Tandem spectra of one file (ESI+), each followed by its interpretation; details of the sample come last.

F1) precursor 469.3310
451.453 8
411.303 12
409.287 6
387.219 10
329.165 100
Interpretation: Best ion formula, uncertain: C28H46NaO4+. A better scan would help confirm this. Much of the strong signal is not assigned to this ion. Retention time: 27.6 min.

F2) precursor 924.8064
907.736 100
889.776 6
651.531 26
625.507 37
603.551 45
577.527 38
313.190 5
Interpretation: Best ion formula, uncertain: C59H106NO6+. Retention time: 27.7 min.

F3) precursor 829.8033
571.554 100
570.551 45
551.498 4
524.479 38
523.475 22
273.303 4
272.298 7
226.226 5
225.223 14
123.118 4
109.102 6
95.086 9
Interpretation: Fragments with one fitting formula: 109.102 C8H13+, 95.086 C7H11+. No confident formula. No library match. Retention time: 27.9 min.

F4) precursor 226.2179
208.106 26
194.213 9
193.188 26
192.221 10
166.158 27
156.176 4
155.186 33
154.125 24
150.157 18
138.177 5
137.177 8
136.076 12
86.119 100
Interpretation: Best ion formula, uncertain: C14H28NO+. A better scan would help confirm this. Much of the strong signal is not assigned to this ion. Retention time: 27.8 min.

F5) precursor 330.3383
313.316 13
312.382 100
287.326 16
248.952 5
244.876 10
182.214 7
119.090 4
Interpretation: Best ion formula, uncertain: C20H44NO2+. Much of the strong signal is not assigned to this ion. Retention time: 27.5 min.

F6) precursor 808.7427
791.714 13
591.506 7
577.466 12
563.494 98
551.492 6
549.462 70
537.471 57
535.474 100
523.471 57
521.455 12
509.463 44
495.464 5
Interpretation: Composition C50H98NO6+; not identified further. Retention time: 27.6 min.

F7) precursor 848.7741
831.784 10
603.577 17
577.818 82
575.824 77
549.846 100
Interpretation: Best ion formula, uncertain: C53H102NO6+. Much of the strong signal is not assigned to this ion. Retention time: 27.8 min.

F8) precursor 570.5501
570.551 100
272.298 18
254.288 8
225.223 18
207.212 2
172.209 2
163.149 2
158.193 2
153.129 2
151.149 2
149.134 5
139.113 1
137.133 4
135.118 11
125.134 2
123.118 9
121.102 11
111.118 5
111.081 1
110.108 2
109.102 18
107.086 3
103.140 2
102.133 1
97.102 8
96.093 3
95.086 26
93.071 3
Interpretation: Fragments with one fitting formula: 163.149 C12H19+, 153.129 C10H17O+, 151.149 C11H19+, 149.134 C11H17+, 137.133 C10H17+, 135.118 C10H15+, 125.134 C9H17+, 123.118 C9H15+, 121.102 C9H13+, 111.118 C8H15+, 111.081 C7H11O+, 109.102 C8H13+, 107.086 C8H11+, 97.102 C7H13+, 95.086 C7H11+, 93.071 C7H9+. No confident formula. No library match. Retention time: 27.8 min.

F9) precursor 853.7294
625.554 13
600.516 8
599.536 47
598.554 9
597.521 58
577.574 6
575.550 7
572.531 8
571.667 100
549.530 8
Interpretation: Composition C53H98NaO6+; not identified further. A better scan would help confirm this. Retention time: 27.9 min.

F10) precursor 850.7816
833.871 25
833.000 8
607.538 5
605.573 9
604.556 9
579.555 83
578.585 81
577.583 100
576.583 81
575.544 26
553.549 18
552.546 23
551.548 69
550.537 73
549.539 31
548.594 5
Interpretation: Best ion formula, uncertain: C53H102NO6+. The selected precursor is its M+2 isotope peak. Retention time: 27.9 min.

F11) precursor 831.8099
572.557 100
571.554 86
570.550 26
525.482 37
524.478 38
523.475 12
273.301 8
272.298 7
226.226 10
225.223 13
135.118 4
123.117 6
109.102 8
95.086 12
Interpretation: Fragments with one fitting formula: 123.117 C9H15+, 109.102 C8H13+, 95.086 C7H11+. No confident formula. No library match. Retention time: 27.8 min.

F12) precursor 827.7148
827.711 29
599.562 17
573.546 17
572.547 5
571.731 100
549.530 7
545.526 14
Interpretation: Best ion formula, uncertain: C51H96NaO6+. A better scan would help confirm this. Much of the strong signal is not assigned to this ion. Retention time: 27.9 min.

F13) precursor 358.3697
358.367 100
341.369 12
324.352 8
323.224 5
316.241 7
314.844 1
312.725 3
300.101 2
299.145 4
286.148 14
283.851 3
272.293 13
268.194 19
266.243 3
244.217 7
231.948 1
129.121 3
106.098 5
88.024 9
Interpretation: Composition C22H48NO2+; not identified further. A better scan would help confirm this. Retention time: 27.5 min.

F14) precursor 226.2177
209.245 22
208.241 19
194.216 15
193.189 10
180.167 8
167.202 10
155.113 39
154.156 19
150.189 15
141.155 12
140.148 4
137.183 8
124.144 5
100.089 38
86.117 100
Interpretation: Best ion formula, uncertain: C14H28NO+. A better scan would help confirm this. Much of the strong signal is not assigned to this ion. Retention time: 27.4 min.

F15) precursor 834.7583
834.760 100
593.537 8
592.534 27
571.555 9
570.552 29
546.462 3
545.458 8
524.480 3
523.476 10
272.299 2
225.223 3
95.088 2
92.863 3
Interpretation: Best ion formula, uncertain: C52H100NO6+. A better scan would help confirm this. Retention time: 27.8 min.

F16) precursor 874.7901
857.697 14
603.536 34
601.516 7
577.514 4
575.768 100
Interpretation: Composition C55H104NO6+; not identified further. Retention time: 27.8 min.

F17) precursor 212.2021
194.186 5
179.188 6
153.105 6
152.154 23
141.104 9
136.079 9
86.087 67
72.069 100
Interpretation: Best ion formula, uncertain: C13H26NO+. A better scan would help confirm this. Much of the strong signal is not assigned to this ion. Retention time: 27.8 min.

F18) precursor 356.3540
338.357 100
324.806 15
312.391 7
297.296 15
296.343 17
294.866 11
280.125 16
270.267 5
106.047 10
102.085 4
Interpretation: Composition C22H46NO2+; not identified further. Much of the strong signal is not assigned to this ion. Retention time: 27.6 min.

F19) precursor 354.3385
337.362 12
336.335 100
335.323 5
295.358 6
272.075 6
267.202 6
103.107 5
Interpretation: Best ion formula, uncertain: C22H44NO2+. Much of the strong signal is not assigned to this ion. Retention time: 27.5 min.

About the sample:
Sample origin: Homo sapiens
Instrument: LTQ Orbitrap Velos
Study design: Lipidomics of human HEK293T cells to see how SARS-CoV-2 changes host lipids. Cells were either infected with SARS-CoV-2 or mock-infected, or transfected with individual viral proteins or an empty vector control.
This injection: treatment: viral protein NSP9 plasmid; material: cells; time: 48 h; strain: HEK293T
Title: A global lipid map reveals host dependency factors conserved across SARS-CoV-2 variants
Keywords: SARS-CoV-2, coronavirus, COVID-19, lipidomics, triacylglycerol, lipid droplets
